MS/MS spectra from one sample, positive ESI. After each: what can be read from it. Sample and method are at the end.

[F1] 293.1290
mass=102.034; I=63; annotation=C7H4N+
mass=118.065; I=579; annotation=C8H8N+
mass=120.081; I=386; annotation=C8H10N+
mass=146.059; I=92; annotation=C9H8NO+
mass=173.070; I=104; annotation=C10H9N2O+
mass=174.078; I=98
mass=202.073; I=299; annotation=C11H10N2O2+•
mass=220.111; I=298; annotation=C16H14N+ (C2H3NO2 lost)
mass=222.128; I=107; annotation=C16H16N+ (C2HNO2 lost)
mass=237.139; I=153; annotation=C16H17N2+ (C2O2 lost)
mass=248.105; I=113
mass=265.133; I=999; annotation=C17H17N2O+ (CO lost)
mass=266.136; I=256
mass=293.128; I=108; annotation=C18H17N2O2+ precursor
Call: [M+H]+ of C18H16N2O2; best candidate, uncertain: 3-benzyl-6-(phenylmethylidene)piperazine-2,5-dione, O=C1NC(Cc2ccccc2)C(=O)NC1=Cc1ccccc1. Confidence 0.52. Retention time: 315 s.
Chance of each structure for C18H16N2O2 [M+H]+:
3-benzyl-6-(phenylmethylidene)piperazine-2,5-dione, O=C1NC(Cc2ccccc2)C(=O)NC1=Cc1ccccc1 52%
none of these 48%

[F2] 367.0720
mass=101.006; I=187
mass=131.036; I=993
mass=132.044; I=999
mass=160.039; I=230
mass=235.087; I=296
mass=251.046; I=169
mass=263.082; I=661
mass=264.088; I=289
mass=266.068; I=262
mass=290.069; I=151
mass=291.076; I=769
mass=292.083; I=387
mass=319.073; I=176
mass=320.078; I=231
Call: Likely metal adduct ion. Confidence 0.53. Retention time: 358 s.

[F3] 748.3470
mass=120.082; I=645; annotation=C8H10N+
mass=167.118; I=230; annotation=C9H15N2O+
mass=172.112; I=999; annotation=C12H14N+
mass=175.087; I=474; annotation=C10H11N2O+
mass=195.113; I=205; annotation=C10H15N2O2+
mass=217.135; I=406; annotation=C13H17N2O+
mass=245.129; I=358; annotation=C14H17N2O2+
mass=260.104; I=239; annotation=C13H14N3O3+
mass=342.181; I=407; annotation=C19H24N3O3+
mass=407.174; I=282
mass=544.259; I=253
mass=601.279; I=216
mass=720.351; I=435; annotation=C40H46N7O6+ (CO lost)
mass=721.351; I=203
Call: Ion formula probably C41H46N7O7+. Confidence 0.80. Retention time: 353 s.

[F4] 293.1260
mass=102.032; I=208
mass=103.054; I=100; annotation=C8H7+
mass=110.018; I=325
mass=111.020; I=201; annotation=C4H3N2O2+
mass=112.018; I=116
mass=117.056; I=82
mass=118.064; I=999; annotation=C8H8N+
mass=119.067; I=113
mass=120.023; I=116
mass=120.080; I=577; annotation=C8H10N+
mass=145.074; I=92
mass=174.076; I=110
mass=202.071; I=200
mass=220.107; I=85
Call: [M+H]+ of C18H16N2O2; best candidate, uncertain: 3-benzyl-6-(phenylmethylidene)piperazine-2,5-dione, O=C1NC(Cc2ccccc2)C(=O)NC1=Cc1ccccc1. This scan alone may not settle the call. Confidence 0.50. Retention time: 316 s.
Chance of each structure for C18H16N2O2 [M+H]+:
3-benzyl-6-(phenylmethylidene)piperazine-2,5-dione, O=C1NC(Cc2ccccc2)C(=O)NC1=Cc1ccccc1 50%
none of these 50%

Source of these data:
Species: Fungi
MS platform: Xevo G2-S QTof
Preparation in this study: Solid cultures extracted with ethyl acetate, cleaned by C18 solid phase extraction; reverse phase C18 LC-MS on Xevo G2-S QTof, positive electrospray.
Sample metadata: method: reverse phase C18, positive ESI, Xevo G2-S QTof; material: fungal culture extract; extract: ethyl acetate, C18 solid phase extraction; medium: solid medium
Title: Metabolomic data of fungi from the Brazilian Amazon
